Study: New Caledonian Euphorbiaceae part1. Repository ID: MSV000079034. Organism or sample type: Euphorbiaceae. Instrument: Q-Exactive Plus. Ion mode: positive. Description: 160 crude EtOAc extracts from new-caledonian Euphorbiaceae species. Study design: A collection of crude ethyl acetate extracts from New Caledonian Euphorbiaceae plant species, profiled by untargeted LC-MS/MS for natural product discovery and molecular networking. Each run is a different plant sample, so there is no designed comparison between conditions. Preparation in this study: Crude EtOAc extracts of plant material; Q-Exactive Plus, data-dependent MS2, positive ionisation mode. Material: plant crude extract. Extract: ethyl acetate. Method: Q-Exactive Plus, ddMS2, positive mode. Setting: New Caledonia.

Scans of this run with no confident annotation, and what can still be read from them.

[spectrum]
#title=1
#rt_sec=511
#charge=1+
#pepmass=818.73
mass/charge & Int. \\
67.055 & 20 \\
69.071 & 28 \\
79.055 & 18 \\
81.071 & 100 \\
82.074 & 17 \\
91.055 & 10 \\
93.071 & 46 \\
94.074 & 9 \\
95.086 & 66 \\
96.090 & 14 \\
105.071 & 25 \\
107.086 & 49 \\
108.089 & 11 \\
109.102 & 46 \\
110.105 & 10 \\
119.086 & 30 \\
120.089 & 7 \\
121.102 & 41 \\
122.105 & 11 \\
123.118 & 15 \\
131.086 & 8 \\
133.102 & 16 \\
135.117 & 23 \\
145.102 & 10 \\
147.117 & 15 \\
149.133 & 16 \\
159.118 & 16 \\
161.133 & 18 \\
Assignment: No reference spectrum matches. No formula scored well. Fragments with one fitting formula: 161.133 C12H17+, 159.118 C12H15+, 149.133 C11H17+, 147.117 C11H15+, 145.102 C11H13+, 135.117 C10H15+, 133.102 C10H13+, 131.086 C10H11+, 119.086 C9H11+, 109.102 C8H13+.

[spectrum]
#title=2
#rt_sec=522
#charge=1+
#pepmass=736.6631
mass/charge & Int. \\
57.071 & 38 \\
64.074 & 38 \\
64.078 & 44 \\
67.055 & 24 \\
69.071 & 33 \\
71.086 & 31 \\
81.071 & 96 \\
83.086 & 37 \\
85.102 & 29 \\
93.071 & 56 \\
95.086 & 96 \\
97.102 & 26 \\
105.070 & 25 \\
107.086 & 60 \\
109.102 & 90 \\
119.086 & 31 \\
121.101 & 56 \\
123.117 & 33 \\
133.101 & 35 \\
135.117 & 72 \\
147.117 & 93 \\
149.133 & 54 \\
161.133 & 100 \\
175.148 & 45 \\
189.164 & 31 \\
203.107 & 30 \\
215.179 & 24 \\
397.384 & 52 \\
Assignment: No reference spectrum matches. No formula scored well. Fragments with one fitting formula: 161.133 C12H17+, 149.133 C11H17+, 147.117 C11H15+, 135.117 C10H15+, 133.101 C10H13+, 123.117 C9H15+, 119.086 C9H11+, 109.102 C8H13+, 107.086 C8H11+, 105.070 C8H9+, 97.102 C7H13+, 95.086 C7H11+, 93.071 C7H9+, 83.086 C6H11+, 71.086 C5H11+, 67.055 C5H7+.

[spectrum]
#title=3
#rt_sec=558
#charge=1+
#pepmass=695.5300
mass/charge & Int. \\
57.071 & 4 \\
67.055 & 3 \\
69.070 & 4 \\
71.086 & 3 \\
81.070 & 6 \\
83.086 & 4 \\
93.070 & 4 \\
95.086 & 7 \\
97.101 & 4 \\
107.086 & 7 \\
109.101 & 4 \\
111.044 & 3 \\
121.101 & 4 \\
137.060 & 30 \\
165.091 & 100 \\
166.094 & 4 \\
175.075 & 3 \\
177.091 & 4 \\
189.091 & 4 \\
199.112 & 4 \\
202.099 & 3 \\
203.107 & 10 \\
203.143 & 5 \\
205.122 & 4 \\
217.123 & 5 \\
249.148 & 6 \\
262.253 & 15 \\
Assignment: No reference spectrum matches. No formula scored well. Fragments with one fitting formula: 107.086 C8H11+, 95.086 C7H11+, 81.070 C6H9+.

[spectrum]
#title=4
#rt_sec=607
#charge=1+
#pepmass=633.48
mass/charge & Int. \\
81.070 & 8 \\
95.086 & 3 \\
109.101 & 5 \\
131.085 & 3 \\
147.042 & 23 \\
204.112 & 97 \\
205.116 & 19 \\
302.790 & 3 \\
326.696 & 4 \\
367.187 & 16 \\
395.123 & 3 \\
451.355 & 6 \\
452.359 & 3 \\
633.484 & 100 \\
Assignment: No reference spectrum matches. No formula scored well. Fragments with one fitting formula: 109.101 C8H13+, 81.070 C6H9+.

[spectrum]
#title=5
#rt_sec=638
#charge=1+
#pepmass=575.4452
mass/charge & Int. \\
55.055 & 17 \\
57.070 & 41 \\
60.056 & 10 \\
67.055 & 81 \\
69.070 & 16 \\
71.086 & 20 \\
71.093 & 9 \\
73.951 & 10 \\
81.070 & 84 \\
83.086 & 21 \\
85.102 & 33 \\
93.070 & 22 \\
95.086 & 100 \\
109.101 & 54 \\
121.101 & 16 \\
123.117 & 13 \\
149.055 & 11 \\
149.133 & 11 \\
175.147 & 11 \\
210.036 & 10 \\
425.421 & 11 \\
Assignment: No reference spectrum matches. No formula scored well. Fragments with one fitting formula: 149.133 C11H17+, 123.117 C9H15+, 109.101 C8H13+, 95.086 C7H11+, 93.070 C7H9+, 83.086 C6H11+, 81.070 C6H9+, 71.086 C5H11+, 69.070 C5H9+, 67.055 C5H7+, 57.070 C4H9+, 55.055 C4H7+.

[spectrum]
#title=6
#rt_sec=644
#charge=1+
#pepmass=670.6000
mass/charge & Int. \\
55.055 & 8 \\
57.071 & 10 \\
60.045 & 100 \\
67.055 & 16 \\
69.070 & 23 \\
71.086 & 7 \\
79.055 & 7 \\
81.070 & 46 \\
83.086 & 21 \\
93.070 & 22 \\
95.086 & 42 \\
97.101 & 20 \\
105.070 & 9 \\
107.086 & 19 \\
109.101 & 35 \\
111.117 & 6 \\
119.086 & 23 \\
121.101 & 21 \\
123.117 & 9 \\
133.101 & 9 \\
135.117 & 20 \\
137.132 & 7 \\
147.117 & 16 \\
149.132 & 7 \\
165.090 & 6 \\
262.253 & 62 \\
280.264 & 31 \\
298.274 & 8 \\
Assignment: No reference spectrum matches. No formula scored well. Fragments with one fitting formula: 149.132 C11H17+, 147.117 C11H15+, 137.132 C10H17+, 135.117 C10H15+, 133.101 C10H13+, 123.117 C9H15+, 119.086 C9H11+, 111.117 C8H15+, 109.101 C8H13+, 107.086 C8H11+, 105.070 C8H9+, 97.101 C7H13+, 95.086 C7H11+, 93.070 C7H9+, 83.086 C6H11+, 81.070 C6H9+, 79.055 C6H7+, 71.086 C5H11+, 69.070 C5H9+, 67.055 C5H7+, 60.045 C2H6NO+, 57.071 C4H9+, 55.055 C4H7+.

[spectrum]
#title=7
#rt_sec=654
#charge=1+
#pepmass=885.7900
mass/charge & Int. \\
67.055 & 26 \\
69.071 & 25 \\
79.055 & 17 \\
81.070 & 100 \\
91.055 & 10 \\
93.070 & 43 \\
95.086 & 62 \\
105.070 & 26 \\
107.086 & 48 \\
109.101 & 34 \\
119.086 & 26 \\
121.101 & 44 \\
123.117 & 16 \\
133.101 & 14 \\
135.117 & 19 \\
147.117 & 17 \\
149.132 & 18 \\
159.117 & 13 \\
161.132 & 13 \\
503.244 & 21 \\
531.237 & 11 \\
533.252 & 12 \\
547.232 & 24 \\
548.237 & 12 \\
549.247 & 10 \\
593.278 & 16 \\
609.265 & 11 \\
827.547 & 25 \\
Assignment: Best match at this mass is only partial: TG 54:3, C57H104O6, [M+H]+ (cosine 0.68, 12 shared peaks). No formula scored well. Fragments with one fitting formula: 161.132 C12H17+, 159.117 C12H15+, 149.132 C11H17+, 147.117 C11H15+, 135.117 C10H15+, 133.101 C10H13+, 123.117 C9H15+, 119.086 C9H11+, 109.101 C8H13+, 107.086 C8H11+, 105.070 C8H9+, 95.086 C7H11+, 93.070 C7H9+, 91.055 C7H7+, 81.070 C6H9+, 79.055 C6H7+, 69.071 C5H9+, 67.055 C5H7+.

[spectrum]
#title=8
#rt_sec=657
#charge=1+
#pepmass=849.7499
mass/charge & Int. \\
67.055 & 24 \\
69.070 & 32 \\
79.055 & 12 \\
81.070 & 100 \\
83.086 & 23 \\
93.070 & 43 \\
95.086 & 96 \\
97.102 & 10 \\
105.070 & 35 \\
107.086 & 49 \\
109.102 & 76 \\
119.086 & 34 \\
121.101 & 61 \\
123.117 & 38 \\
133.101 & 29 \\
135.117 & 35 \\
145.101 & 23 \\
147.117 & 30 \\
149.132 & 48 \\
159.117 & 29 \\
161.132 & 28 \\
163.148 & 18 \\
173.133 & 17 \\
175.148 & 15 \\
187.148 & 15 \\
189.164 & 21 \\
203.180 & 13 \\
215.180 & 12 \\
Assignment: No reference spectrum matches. No formula scored well. Fragments with one fitting formula: 173.133 C13H17+, 163.148 C12H19+, 161.132 C12H17+, 159.117 C12H15+, 149.132 C11H17+, 147.117 C11H15+, 145.101 C11H13+, 135.117 C10H15+, 133.101 C10H13+, 123.117 C9H15+, 119.086 C9H11+, 109.102 C8H13+, 107.086 C8H11+, 105.070 C8H9+, 97.102 C7H13+, 95.086 C7H11+, 93.070 C7H9+, 83.086 C6H11+, 81.070 C6H9+, 79.055 C6H7+, 69.070 C5H9+, 67.055 C5H7+.

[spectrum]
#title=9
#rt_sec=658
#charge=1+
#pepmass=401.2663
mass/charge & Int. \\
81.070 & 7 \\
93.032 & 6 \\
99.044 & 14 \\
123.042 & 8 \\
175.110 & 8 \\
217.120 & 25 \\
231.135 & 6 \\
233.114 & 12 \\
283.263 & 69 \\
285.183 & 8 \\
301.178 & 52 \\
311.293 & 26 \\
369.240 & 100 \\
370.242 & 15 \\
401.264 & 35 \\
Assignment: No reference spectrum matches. No formula scored well. Fragments with one fitting formula: 99.044 C5H7O2+, 81.070 C6H9+.

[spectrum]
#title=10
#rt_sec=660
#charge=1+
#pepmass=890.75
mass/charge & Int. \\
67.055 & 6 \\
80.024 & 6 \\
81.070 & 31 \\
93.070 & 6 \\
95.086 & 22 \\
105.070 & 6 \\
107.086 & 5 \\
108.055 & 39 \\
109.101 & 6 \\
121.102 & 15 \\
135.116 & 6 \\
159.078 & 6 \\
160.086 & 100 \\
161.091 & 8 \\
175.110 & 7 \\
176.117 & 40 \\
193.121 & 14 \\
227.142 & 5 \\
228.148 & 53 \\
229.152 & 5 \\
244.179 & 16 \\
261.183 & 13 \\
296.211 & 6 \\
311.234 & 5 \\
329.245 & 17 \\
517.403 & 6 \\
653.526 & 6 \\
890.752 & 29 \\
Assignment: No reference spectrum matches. No formula scored well. Fragments with one fitting formula: 135.116 C10H15+, 109.101 C8H13+, 107.086 C8H11+, 105.070 C8H9+, 95.086 C7H11+, 93.070 C7H9+, 81.070 C6H9+.

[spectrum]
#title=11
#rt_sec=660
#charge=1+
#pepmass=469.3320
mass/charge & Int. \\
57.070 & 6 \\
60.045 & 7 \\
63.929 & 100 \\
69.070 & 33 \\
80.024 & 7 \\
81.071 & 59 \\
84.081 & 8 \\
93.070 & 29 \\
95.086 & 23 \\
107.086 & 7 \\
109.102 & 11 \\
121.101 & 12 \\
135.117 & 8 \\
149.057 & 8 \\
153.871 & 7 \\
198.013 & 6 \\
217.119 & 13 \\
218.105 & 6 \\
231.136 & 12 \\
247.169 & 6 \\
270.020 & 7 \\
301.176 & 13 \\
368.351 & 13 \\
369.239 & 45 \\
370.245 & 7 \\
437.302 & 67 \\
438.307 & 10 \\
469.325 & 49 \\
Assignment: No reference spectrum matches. No formula scored well. Fragments with one fitting formula: 135.117 C10H15+, 109.102 C8H13+, 107.086 C8H11+, 95.086 C7H11+, 93.070 C7H9+, 84.081 C5H10N+, 81.071 C6H9+, 69.070 C5H9+, 60.045 C2H6NO+, 57.070 C4H9+.
